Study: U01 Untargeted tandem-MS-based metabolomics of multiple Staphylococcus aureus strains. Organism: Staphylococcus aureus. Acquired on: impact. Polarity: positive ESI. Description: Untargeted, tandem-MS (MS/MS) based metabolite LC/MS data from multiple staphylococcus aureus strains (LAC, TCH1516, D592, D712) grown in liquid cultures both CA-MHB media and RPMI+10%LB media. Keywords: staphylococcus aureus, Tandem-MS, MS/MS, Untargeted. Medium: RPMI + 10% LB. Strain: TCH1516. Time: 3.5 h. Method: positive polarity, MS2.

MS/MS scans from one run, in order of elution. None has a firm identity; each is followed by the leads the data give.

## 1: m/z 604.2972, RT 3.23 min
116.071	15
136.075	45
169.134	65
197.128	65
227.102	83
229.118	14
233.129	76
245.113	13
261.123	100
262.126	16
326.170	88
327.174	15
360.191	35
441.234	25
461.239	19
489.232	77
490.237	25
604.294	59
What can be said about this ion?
Likely beta-casochemotide-1, CC(C)C(NC(=O)C1CCCN1C(=O)C(N)Cc1ccc(O)cc1)C(=O)NC(CCC(=O)O)C(=O)N1CCCC1C(=O)O or a close isomer (C29H41N5O9, [M+H]+).
Possible structures for C29H41N5O9 [M+H]+ (probability): beta-casochemotide-1, CC(C)C(NC(=O)C1CCCN1C(=O)C(N)Cc1ccc(O)cc1)C(=O)NC(CCC(=O)O)C(=O)N1CCCC1C(=O)O 0.74; none of these 0.26
Peak formulas, by exact mass: 604.294 C29H42N5O9+ (precursor); 489.232 C24H33N4O7+; 461.239 C23H33N4O6+; 360.191 C19H26N3O4+; 326.170 C15H24N3O5+; 261.123 C14H17N2O3+; 245.113 C10H17N2O5+; 233.129 C13H17N2O2+; 229.118 C10H17N2O4+; 227.102 C10H15N2O4+; 197.128 C10H17N2O2+; 169.134 C9H17N2O+; 136.075 C8H10NO+; 116.071 C5H10NO2+

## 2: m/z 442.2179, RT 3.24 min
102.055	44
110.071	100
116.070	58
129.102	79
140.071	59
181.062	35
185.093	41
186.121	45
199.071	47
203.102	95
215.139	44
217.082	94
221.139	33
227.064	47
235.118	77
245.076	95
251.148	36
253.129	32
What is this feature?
By mass alone: 116.070 C5H10NO2+, 102.055 C4H8NO2+. Tentative formulas, best first: C20H32N3O8+ (95% of fragment height).

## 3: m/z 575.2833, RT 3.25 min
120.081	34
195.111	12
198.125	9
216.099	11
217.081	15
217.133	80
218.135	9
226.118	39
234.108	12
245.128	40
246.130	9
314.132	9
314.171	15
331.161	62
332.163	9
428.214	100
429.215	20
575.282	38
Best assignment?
Tentatively NC(=O)CCC(NC(=O)C1CCCN1C(=O)C1CCCN1C(=O)C(N)Cc1ccccc1)C(=O)NC(CO)C(=O)O or a related isomer (C27H38N6O8, [M+H]+). Class: Polypeptides.
Possible structures for C27H38N6O8 [M+H]+ (probability): NC(=O)CCC(NC(=O)C1CCCN1C(=O)C1CCCN1C(=O)C(N)Cc1ccccc1)C(=O)NC(CO)C(=O)O 0.44; none of these 0.56
Peak formulas, by exact mass: 575.282 C27H39N6O8+ (precursor); 331.161 C13H23N4O6+; 314.171 C14H24N3O5+; 245.128 C14H17N2O2+; 234.108 C8H16N3O5+; 226.118 C10H16N3O3+; 217.133 C13H17N2O+; 217.081 C8H13N2O5+; 198.125 C9H16N3O2+; 195.111 C10H15N2O2+; 120.081 C8H10N+

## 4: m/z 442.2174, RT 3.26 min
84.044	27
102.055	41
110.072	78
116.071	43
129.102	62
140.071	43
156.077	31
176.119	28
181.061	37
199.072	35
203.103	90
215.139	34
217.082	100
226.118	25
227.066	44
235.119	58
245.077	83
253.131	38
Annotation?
By mass alone: 116.071 C5H10NO2+, 102.055 C4H8NO2+, 84.044 C4H6NO+. Often a marker: 84.044 (glutamate or glutamine fragment); isomers are possible. Tentative formulas, best first: C20H32N3O8+ (100% of fragment height).

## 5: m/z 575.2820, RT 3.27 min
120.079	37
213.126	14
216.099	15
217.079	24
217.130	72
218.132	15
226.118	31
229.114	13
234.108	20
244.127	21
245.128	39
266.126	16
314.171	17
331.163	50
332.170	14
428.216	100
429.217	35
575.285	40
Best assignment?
Tentatively NC(=O)CCC(NC(=O)C1CCCN1C(=O)C1CCCN1C(=O)C(N)Cc1ccccc1)C(=O)NC(CO)C(=O)O or a related isomer (C27H38N6O8, [M+H]+). Class: Polypeptides.
Possible structures for C27H38N6O8 [M+H]+ (probability): NC(=O)CCC(NC(=O)C1CCCN1C(=O)C1CCCN1C(=O)C(N)Cc1ccccc1)C(=O)NC(CO)C(=O)O 0.43; none of these 0.57
Peak formulas, by exact mass: 575.285 C27H39N6O8+ (precursor); 314.171 C14H24N3O5+; 245.128 C14H17N2O2+; 234.108 C8H16N3O5+; 229.114 C5H17N4O6+; 226.118 C10H16N3O3+; 217.130 C8H17N4O3+; 120.079 C8H10N+

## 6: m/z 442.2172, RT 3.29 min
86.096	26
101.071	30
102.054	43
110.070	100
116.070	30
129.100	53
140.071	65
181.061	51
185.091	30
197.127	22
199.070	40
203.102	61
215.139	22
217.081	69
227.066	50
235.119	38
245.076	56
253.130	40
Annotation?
By mass alone: 116.070 C5H10NO2+, 102.054 C4H8NO2+, 101.071 C4H9N2O+, 86.096 C5H12N+. Often a marker: 86.096 (leucine or isoleucine immonium); isomers are possible. Tentative formulas, best first: C20H32N3O8+ (94% of fragment height).

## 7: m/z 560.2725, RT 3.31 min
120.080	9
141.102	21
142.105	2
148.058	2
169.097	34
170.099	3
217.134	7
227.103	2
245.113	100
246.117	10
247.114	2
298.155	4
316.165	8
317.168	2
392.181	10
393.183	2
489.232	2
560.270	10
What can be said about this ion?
Likely CC(N)C(=O)N1CCCC1C(=O)NC(Cc1ccccc1)C(=O)N1CCCC1C(=O)NC(CCC(=O)O)C(=O)O or a close isomer (C27H37N5O8, [M+H]+).
Possible structures for C27H37N5O8 [M+H]+ (probability): CC(N)C(=O)N1CCCC1C(=O)NC(Cc1ccccc1)C(=O)N1CCCC1C(=O)NC(CCC(=O)O)C(=O)O 0.78; none of these 0.22
Peak formulas, by exact mass: 560.270 C27H38N5O8+ (precursor); 392.181 C19H26N3O6+; 316.165 C17H22N3O3+; 245.113 C10H17N2O5+; 217.134 C13H17N2O+; 169.097 C8H13N2O2+; 141.102 C7H13N2O+; 120.080 C8H10N+

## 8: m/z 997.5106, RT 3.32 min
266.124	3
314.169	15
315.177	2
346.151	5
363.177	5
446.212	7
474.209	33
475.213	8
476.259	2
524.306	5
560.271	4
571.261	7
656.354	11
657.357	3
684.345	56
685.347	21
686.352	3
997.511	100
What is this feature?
Ion formula probably C46H69N12O13+. This scan alone may not settle the call.

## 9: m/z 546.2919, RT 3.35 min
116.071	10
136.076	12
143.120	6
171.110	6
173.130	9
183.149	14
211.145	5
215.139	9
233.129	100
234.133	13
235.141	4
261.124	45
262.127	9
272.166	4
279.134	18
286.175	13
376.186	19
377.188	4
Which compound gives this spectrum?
Tentatively CC(N)C(=O)NC(C(=O)N1CCCC1C(=O)NC(Cc1ccc(O)cc1)C(=O)N1CCCC1C(=O)O)C(C)C or a related isomer (C27H39N5O7, [M+H]+). Class: Polypeptides.
Possible structures for C27H39N5O7 [M+H]+ (probability): CC(N)C(=O)NC(C(=O)N1CCCC1C(=O)NC(Cc1ccc(O)cc1)C(=O)N1CCCC1C(=O)O)C(C)C 0.62; none of these 0.38
Peak formulas, by exact mass: 376.186 C19H26N3O5+; 286.175 C13H24N3O4+; 279.134 C14H19N2O4+; 272.166 C17H22NO2+; 261.124 C14H17N2O3+; 233.129 C13H17N2O2+; 215.139 C10H19N2O3+; 211.145 C11H19N2O2+; 183.149 C10H19N2O+; 136.076 C8H10NO+; 116.071 C5H10NO2+

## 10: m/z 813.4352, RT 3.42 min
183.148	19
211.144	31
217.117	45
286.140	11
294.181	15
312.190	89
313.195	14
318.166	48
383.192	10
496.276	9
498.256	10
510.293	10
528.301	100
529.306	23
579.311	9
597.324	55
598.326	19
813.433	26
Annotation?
Likely formula C36H60N8O13 ([M+H]+, ion C36H61N8O13+).
Peak formulas, by exact mass: 813.433 C36H61N8O13+ (precursor); 294.181 C15H24N3O3+; 211.144 C11H19N2O2+; 183.148 C10H19N2O+

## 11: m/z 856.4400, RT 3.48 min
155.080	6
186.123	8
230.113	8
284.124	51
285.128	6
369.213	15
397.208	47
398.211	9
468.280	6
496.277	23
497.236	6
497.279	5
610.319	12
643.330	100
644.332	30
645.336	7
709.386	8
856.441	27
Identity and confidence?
Likely formula C37H61N9O14 ([M+H]+, ion C37H62N9O14+). Class: Carboxylic acids and derivatives.
Possible structures for C37H61N9O14 [M+H]+ (probability): CCC(C)C(NC(=O)C(CCC(=O)O)NC(=O)CNC(=O)C1CCCN1C(=O)C(NC(=O)C(N)CC(N)=O)C(C)C)C(=O)NC(C(=O)NC(CCC(=O)O)C(=O)O)C(C)C (in silico) 0.07; CC(C)CC(NC(=O)C(CCC(=O)O)NC(=O)CNC(=O)C1CCCN1C(=O)C(NC(=O)C(N)CC(N)=O)C(C)C)C(=O)NC(C(=O)NC(CCC(=O)O)C(=O)O)C(C)C (in silico) 0.04; none of these 0.89
Peak formulas, by exact mass: 856.441 C37H62N9O14+ (precursor); 186.123 C8H16N3O2+; 155.080 C7H11N2O2+

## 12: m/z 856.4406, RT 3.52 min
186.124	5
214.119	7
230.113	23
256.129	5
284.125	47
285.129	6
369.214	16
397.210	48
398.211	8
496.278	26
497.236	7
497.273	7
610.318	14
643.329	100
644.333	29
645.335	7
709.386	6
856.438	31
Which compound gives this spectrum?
Likely formula C37H61N9O14 ([M+H]+, ion C37H62N9O14+).
Possible structures for C37H61N9O14 [M+H]+ (probability): CCC(C)C(NC(=O)C(CCC(=O)O)NC(=O)CNC(=O)C1CCCN1C(=O)C(NC(=O)C(N)CC(N)=O)C(C)C)C(=O)NC(C(=O)NC(CCC(=O)O)C(=O)O)C(C)C (in silico) 0.07; CC(C)CC(NC(=O)C(CCC(=O)O)NC(=O)CNC(=O)C1CCCN1C(=O)C(NC(=O)C(N)CC(N)=O)C(C)C)C(=O)NC(C(=O)NC(CCC(=O)O)C(=O)O)C(C)C (in silico) 0.04; none of these 0.89
Peak formulas, by exact mass: 856.438 C37H62N9O14+ (precursor); 214.119 C9H16N3O3+; 186.124 C8H16N3O2+

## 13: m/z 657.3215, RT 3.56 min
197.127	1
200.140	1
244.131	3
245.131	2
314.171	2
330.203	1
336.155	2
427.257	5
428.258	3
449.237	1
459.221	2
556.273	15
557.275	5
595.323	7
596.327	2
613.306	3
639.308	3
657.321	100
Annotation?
Likely formula C30H46N6O9 ([M+Na]+, ion C30H46N6NaO9+). Another ion of the same compound would help confirm this.
Peak formulas, by exact mass: 657.321 C30H46N6NaO9+ (precursor); 639.308 C30H44N6NaO8+; 595.323 C29H44N6NaO6+

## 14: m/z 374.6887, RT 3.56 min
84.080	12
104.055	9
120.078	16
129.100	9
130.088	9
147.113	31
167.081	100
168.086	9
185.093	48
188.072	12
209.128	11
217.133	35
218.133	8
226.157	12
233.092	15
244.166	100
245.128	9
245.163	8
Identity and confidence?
By mass alone: 84.080 C5H10N+.

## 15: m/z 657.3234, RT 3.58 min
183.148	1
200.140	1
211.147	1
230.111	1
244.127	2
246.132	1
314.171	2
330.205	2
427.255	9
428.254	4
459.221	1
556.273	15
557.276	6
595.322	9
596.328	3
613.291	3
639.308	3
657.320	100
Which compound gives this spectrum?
Likely formula C30H46N6O9 ([M+Na]+, ion C30H46N6NaO9+). Another ion of the same compound would help confirm this.
Peak formulas, by exact mass: 657.320 C30H46N6NaO9+ (precursor); 639.308 C30H44N6NaO8+; 613.291 C28H42N6NaO8+; 595.322 C29H44N6NaO6+

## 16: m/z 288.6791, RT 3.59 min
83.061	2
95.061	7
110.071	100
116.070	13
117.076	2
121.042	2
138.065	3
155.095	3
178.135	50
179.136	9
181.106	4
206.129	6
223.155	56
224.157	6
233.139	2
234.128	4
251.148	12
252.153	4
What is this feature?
Unknown.

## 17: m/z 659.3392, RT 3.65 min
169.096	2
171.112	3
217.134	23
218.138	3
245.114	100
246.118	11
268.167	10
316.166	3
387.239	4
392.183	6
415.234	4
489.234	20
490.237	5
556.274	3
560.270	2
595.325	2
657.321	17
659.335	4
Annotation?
Likely CC(NC(=O)C(N)C(C)C)C(=O)N1CCCC1C(=O)NC(Cc1ccccc1)C(=O)N1CCCC1C(=O)NC(CCC(=O)O)C(=O)O or a close isomer (C32H46N6O9, [M+H]+).
Possible structures for C32H46N6O9 [M+H]+ (probability): CC(NC(=O)C(N)C(C)C)C(=O)N1CCCC1C(=O)NC(Cc1ccccc1)C(=O)N1CCCC1C(=O)NC(CCC(=O)O)C(=O)O 0.80; none of these 0.20
Peak formulas, by exact mass: 659.335 C32H47N6O9+ (precursor); 217.134 C13H17N2O+

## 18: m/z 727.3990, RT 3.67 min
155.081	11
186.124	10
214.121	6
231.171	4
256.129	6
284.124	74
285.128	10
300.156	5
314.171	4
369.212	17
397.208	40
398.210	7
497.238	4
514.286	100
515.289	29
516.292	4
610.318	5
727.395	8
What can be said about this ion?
Ion formula probably C32H55N8O11+.
Peak formulas, by exact mass: 727.395 C32H55N8O11+ (precursor); 231.171 C11H23N2O3+; 186.124 C8H16N3O2+; 155.081 C7H11N2O2+

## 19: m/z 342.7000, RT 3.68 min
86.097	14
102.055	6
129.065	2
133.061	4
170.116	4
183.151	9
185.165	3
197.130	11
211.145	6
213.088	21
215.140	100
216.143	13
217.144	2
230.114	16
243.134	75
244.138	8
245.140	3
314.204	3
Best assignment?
By mass alone: 102.055 C4H8NO2+, 86.097 C5H12N+.

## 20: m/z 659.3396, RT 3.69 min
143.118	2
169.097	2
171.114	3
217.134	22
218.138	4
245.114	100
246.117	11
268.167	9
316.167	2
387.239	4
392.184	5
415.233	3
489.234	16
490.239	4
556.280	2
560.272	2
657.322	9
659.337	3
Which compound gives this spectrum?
Likely CC(NC(=O)C(N)C(C)C)C(=O)N1CCCC1C(=O)NC(Cc1ccccc1)C(=O)N1CCCC1C(=O)NC(CCC(=O)O)C(=O)O or a close isomer (C32H46N6O9, [M+H]+).
Possible structures for C32H46N6O9 [M+H]+ (probability): CC(NC(=O)C(N)C(C)C)C(=O)N1CCCC1C(=O)NC(Cc1ccccc1)C(=O)N1CCCC1C(=O)NC(CCC(=O)O)C(=O)O 0.80; none of these 0.20
Peak formulas, by exact mass: 659.337 C32H47N6O9+ (precursor); 217.134 C13H17N2O+

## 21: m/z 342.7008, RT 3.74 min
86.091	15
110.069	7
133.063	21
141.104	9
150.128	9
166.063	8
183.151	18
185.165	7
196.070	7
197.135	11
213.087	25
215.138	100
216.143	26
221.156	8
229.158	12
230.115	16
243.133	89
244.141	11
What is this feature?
No annotation.

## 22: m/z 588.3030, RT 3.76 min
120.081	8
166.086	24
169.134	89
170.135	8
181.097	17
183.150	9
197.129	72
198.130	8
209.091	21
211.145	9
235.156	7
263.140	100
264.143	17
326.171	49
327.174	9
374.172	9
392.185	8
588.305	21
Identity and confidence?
Likely CC(C)C(NC(=O)C1CCCN1)C(=O)NC(CCC(=O)O)C(=O)N1CCCC1C(=O)NC(Cc1ccccc1)C(=O)O or a close isomer (C29H41N5O8, [M+H]+).
Possible structures for C29H41N5O8 [M+H]+ (probability): CC(C)C(NC(=O)C1CCCN1)C(=O)NC(CCC(=O)O)C(=O)N1CCCC1C(=O)NC(Cc1ccccc1)C(=O)O 0.79; none of these 0.21
Peak formulas, by exact mass: 588.305 C29H42N5O8+ (precursor); 374.172 C19H24N3O5+; 326.171 C15H24N3O5+; 263.140 C14H19N2O3+; 211.145 C11H19N2O2+; 209.091 C10H13N2O3+; 197.129 C10H17N2O2+; 183.150 C10H19N2O+; 181.097 C9H13N2O2+; 169.134 C9H17N2O+; 166.086 C9H12NO2+; 120.081 C8H10N+

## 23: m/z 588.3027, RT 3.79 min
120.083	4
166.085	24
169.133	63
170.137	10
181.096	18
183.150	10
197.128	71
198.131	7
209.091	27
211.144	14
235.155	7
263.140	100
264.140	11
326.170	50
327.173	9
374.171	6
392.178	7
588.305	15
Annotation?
Likely CC(C)C(NC(=O)C1CCCN1)C(=O)NC(CCC(=O)O)C(=O)N1CCCC1C(=O)NC(Cc1ccccc1)C(=O)O or a close isomer (C29H41N5O8, [M+H]+).
Possible structures for C29H41N5O8 [M+H]+ (probability): CC(C)C(NC(=O)C1CCCN1)C(=O)NC(CCC(=O)O)C(=O)N1CCCC1C(=O)NC(Cc1ccccc1)C(=O)O 0.79; none of these 0.21
Peak formulas, by exact mass: 588.305 C29H42N5O8+ (precursor); 374.171 C19H24N3O5+; 326.170 C15H24N3O5+; 263.140 C14H19N2O3+; 211.144 C11H19N2O2+; 209.091 C10H13N2O3+; 197.128 C10H17N2O2+; 183.150 C10H19N2O+; 169.133 C9H17N2O+

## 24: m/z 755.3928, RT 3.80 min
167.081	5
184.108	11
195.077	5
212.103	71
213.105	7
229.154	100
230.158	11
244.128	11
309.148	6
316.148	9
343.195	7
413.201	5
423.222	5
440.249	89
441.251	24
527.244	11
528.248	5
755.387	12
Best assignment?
Likely formula C33H54N8O12 ([M+H]+, ion C33H55N8O12+).
Peak formulas, by exact mass: 755.387 C33H55N8O12+ (precursor); 309.148 C20H21O3+; 229.154 C11H21N2O3+; 212.103 C9H14N3O3+; 195.077 C9H11N2O3+; 184.108 C8H14N3O2+; 167.081 C8H11N2O2+

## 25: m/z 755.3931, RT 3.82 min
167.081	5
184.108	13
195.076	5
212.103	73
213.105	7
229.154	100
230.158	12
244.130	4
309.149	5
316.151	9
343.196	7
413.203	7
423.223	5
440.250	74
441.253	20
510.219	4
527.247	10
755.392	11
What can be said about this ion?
Likely formula C33H54N8O12 ([M+H]+, ion C33H55N8O12+).
Peak formulas, by exact mass: 755.392 C33H55N8O12+ (precursor); 229.154 C11H21N2O3+; 212.103 C9H14N3O3+; 195.076 C9H11N2O3+; 184.108 C8H14N3O2+; 167.081 C8H11N2O2+
